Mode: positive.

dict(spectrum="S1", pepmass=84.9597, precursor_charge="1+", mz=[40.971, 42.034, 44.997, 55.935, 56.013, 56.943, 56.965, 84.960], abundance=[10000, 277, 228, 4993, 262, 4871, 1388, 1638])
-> Likely inorganic or metal-containing ion. (p = 0.80).

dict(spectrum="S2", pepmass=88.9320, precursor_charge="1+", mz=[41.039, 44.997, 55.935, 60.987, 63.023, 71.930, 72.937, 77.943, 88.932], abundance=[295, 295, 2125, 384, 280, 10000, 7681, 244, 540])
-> Likely inorganic or metal-containing ion. (p = 0.80).

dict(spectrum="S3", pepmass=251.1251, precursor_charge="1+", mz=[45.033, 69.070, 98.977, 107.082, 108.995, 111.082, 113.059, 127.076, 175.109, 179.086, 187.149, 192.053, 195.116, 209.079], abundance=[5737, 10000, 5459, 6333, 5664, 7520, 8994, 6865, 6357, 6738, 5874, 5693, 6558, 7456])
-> Best ion formula, uncertain: C12H20NaO4+. (p = 0.56).
Peak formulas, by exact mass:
  209.079: C9H14NaO4+ (C3H6 lost)
  175.109: C10H16NaO+ (C2H4O3 lost)
  127.076: C7H11O2+
  113.059: C6H9O2+
  111.082: C7H11O+
  69.070: C5H9+
  45.033: C2H5O+

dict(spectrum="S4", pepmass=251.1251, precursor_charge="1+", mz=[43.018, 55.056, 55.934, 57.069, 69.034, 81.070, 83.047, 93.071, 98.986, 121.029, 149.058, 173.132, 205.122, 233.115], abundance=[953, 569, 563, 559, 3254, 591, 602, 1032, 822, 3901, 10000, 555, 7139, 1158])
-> Best ion formula, uncertain: C14H19O4+. Another ion of the same compound would help confirm this. (p = 0.70).
Peak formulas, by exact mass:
  233.115: C14H17O3+ (H2O lost)
  205.122: C13H17O2+ (CH2O2 lost)
  173.132: C13H17+ (CH2O4 lost)
  149.058: C9H9O2+
  121.029: C7H5O2+
  93.071: C7H9+
  81.070: C6H9+
  69.034: C4H5O+
  57.069: C4H9+
  55.056: C4H7+
  43.018: C2H3O+

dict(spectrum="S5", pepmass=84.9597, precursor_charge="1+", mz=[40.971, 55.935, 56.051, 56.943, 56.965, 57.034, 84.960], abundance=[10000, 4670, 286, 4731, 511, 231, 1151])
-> Likely inorganic or metal-containing ion. (p = 0.80).

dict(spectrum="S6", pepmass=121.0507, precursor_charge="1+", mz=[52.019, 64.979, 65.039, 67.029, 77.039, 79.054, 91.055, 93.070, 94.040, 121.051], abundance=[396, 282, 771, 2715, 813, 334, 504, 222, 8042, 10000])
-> Likely Purine, c1ncc2nc[nH]c2n1 (C5H4N4, [M+H]+). (p = 0.84).
Candidates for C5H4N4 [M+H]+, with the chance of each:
  Purine, c1ncc2nc[nH]c2n1 0.84
  something else 0.16
Peak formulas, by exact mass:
  121.051: precursor
  94.040: C4H4N3+ (HCN lost)
  67.029: C3H3N2+ (C2H2N2 lost)
  52.019: C3H2N+ (C2H3N3 lost)

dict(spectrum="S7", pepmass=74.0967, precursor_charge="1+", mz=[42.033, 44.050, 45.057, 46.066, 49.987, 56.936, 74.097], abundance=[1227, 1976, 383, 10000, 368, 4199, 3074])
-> Best ion formula, uncertain: C4H12N+. Possibly formed in the source. (p = 0.50).
Peak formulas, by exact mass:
  74.097: precursor
  46.066: C2H8N+ (C2H4 lost)
  44.050: C2H6N+ (C2H6 lost)

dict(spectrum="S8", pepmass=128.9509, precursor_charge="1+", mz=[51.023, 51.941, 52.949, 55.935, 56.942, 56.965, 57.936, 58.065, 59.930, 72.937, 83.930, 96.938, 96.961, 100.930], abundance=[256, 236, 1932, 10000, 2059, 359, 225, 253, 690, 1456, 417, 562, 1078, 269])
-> Likely inorganic or metal-containing ion. (p = 0.80).

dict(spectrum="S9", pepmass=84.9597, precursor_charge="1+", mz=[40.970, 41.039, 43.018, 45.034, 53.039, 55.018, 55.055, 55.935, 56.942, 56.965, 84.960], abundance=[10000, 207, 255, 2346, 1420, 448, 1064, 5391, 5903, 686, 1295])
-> Likely inorganic or metal-containing ion. (p = 0.80).

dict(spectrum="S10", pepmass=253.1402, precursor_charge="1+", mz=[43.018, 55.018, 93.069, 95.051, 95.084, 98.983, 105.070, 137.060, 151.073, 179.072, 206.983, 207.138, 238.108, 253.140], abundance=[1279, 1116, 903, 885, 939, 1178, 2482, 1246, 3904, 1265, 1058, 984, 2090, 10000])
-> Low-mass fragments fit 55.018 C3H3O+, 43.018 C2H3O+.

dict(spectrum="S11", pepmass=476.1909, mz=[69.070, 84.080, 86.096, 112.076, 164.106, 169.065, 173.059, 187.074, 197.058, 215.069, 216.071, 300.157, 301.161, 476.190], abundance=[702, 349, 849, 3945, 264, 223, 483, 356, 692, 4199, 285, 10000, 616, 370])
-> C24H30NO9+; most likely C24H29NO9 as [M+H]+. No structure assigned. (p = 0.85).
Peak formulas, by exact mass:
  476.190: precursor
  300.157: C18H22NO3+
  215.069: C13H11O3+
  197.058: C13H9O2+
  173.059: C11H9O2+
  112.076: C6H10NO+
  86.096: C5H12N+
  69.070: C5H9+

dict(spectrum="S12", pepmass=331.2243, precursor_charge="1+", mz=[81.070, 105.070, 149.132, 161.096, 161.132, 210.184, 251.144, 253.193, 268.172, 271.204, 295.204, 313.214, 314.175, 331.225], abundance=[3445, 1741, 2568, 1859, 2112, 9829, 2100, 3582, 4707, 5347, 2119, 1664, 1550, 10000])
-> Losses from the precursor: H2O to 313.214, 2 H2O to 295.204, C2H4O2 to 271.204. Low-mass fragments fit 161.132 C12H17+, 105.070 C8H9+, 81.070 C6H9+.

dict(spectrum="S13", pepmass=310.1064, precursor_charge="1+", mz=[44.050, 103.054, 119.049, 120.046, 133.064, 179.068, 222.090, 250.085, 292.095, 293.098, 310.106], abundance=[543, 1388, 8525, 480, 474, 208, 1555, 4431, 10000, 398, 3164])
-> Tentatively O=C(O)CCc1nc(-c2ccc(O)cc2)c(-c2ccccc2)o1 (C18H15NO4, [M+H]+). Class: Azoles. (p = 0.54).
Candidates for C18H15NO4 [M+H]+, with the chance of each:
  O=C(O)CCc1nc(-c2ccc(O)cc2)c(-c2ccccc2)o1 0.54
  O=C(O)CCc1nc(-c2ccccc2)c(-c2ccc(O)cc2)o1 0.11
  something else 0.35
Peak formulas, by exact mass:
  310.106: precursor
  292.095: C18H14NO3+ (H2O lost)
  250.085: C16H12NO2+ (C2H4O2 lost)
  222.090: C15H12NO+ (C3H4O3 lost)
  133.064: C9H9O+
  119.049: C8H7O+
  103.054: C8H7+
  44.050: C2H6N+

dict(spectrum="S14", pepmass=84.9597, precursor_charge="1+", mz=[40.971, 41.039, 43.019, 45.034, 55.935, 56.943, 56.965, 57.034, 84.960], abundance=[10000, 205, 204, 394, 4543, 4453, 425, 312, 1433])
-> Likely inorganic or metal-containing ion. (p = 0.80).

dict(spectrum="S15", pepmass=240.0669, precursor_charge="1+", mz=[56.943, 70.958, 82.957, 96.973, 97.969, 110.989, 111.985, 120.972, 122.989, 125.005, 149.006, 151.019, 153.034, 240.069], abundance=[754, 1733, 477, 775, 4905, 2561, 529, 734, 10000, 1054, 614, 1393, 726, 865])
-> Likely iron adduct ion: FeC10H18NO2+. (p = 0.81).

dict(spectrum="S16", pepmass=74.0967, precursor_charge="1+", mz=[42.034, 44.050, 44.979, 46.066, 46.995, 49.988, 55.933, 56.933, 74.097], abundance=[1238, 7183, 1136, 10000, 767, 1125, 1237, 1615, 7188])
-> Best ion formula, uncertain: C4H12N+. Possibly formed in the source. (p = 0.50).
Peak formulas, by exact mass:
  74.097: precursor
  46.066: C2H8N+ (C2H4 lost)
  44.050: C2H6N+ (C2H6 lost)

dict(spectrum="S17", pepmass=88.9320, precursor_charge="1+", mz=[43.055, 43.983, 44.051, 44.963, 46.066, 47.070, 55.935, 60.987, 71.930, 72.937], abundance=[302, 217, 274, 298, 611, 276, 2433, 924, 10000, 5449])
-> Likely inorganic or metal-containing ion. (p = 0.80).

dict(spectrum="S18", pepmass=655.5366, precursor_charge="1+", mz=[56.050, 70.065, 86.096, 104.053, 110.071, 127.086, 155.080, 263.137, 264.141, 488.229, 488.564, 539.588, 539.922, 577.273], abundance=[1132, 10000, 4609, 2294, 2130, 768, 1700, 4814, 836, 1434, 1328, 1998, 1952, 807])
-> Low-mass fragments fit 86.096 C5H12N+, 70.065 C4H8N+, 56.050 C3H6N+. Possible markers: 86.096 (leucine or isoleucine immonium), 70.065 (proline immonium).

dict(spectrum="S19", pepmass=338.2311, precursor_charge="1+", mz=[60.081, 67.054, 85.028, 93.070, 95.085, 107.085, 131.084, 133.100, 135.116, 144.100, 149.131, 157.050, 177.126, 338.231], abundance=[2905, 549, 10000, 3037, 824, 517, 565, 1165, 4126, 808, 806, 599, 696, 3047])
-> C19H32NO4+; most likely C19H31NO4 as [M+H]+. No structure assigned. (p = 0.78).
Peak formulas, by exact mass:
  338.231: precursor
  177.126: C12H17O+
  157.050: C7H9O4+
  149.131: C11H17+
  135.116: C10H15+
  133.100: C10H13+
  131.084: C10H11+
  107.085: C8H11+
  95.085: C7H11+
  93.070: C7H9+
  85.028: C4H5O2+
  67.054: C5H7+
  60.081: C3H10N+

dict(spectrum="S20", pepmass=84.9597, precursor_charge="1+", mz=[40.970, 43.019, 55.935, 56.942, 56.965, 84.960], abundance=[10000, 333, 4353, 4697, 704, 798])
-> Likely inorganic or metal-containing ion. (p = 0.80).

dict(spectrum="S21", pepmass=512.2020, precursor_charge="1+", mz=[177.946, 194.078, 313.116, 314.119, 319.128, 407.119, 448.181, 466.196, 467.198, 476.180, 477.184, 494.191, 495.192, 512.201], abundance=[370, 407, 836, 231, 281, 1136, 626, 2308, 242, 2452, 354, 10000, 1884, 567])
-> Best ion formula, uncertain: C26H30N3O8+. (p = 0.73).
Peak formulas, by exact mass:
  512.201: precursor
  494.191: C26H28N3O7+ (H2O lost)
  476.180: C26H26N3O6+ (2 H2O lost)
  466.196: C25H28N3O6+ (CH2O2 lost)
  313.116: C17H17N2O4+

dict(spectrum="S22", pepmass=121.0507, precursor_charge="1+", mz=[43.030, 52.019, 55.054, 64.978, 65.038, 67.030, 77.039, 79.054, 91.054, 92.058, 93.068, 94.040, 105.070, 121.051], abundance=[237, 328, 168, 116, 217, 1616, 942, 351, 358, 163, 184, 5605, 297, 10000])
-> Likely Purine, c1ncc2nc[nH]c2n1 (C5H4N4, [M+H]+). (p = 0.84).
Candidates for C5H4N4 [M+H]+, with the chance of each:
  Purine, c1ncc2nc[nH]c2n1 0.84
  something else 0.16
Peak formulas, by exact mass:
  121.051: precursor
  94.040: C4H4N3+ (HCN lost)
  67.030: C3H3N2+ (C2H2N2 lost)
  52.019: C3H2N+ (C2H3N3 lost)

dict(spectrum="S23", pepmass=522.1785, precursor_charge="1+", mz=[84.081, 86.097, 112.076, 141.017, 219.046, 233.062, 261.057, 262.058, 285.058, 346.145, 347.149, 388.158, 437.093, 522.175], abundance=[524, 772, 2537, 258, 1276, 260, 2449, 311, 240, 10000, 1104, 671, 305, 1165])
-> Best ion formula, uncertain: C25H32NO9S+. (p = 0.71).
Peak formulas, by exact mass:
  522.175: precursor
  346.145: C19H24NO3S+
  261.057: C14H13O3S+
  219.046: C12H11O2S+
  112.076: C6H10NO+
  86.097: C5H12N+
  84.081: C5H10N+

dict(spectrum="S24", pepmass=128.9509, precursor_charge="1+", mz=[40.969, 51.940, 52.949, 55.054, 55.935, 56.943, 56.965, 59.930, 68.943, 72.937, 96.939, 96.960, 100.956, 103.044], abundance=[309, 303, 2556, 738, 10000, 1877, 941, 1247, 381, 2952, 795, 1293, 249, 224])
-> Likely inorganic or metal-containing ion. (p = 0.80).

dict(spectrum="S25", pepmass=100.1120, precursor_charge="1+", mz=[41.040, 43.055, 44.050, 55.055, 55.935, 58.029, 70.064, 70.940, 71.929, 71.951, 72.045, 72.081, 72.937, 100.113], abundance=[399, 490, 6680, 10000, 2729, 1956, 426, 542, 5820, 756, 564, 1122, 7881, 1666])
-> C6H14N+; most likely C6H13N as [M+H]+. No structure assigned.

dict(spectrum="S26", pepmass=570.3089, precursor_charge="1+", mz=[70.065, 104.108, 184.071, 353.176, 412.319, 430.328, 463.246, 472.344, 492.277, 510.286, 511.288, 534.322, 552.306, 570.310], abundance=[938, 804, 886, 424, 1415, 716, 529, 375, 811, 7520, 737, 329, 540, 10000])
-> C29H48NO8S+; most likely C29H47NO8S as [M+H]+. No structure assigned. Class: Steroids and steroid derivatives. (p = 0.84).
Peak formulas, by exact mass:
  570.310: precursor
  510.286: C27H44NO6S+ (C2H4O2 lost)
  492.277: C27H42NO5S+ (C2H6O3 lost)
  472.344: C29H46NO4+ (H2O4S lost)
  463.246: C26H39O5S+
  430.328: C27H44NO3+
  412.319: C27H42NO2+
  353.176: C19H29O4S+
  104.108: C5H14NO+
  70.065: C4H8N+

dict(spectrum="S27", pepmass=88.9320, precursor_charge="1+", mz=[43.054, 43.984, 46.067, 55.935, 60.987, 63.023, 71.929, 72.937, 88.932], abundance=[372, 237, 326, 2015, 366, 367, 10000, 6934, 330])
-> Likely inorganic or metal-containing ion. (p = 0.80).

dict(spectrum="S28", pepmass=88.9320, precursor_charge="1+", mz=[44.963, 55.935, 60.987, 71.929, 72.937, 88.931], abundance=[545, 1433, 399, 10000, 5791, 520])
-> Likely inorganic or metal-containing ion. (p = 0.80).

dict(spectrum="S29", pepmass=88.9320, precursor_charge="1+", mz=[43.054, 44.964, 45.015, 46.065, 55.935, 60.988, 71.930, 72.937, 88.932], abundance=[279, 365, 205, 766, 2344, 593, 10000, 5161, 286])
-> Likely inorganic or metal-containing ion. (p = 0.80).

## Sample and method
Organism or sample type: Homo sapiens
Acquired on: 6545 Q-TOF LC/MS
Project: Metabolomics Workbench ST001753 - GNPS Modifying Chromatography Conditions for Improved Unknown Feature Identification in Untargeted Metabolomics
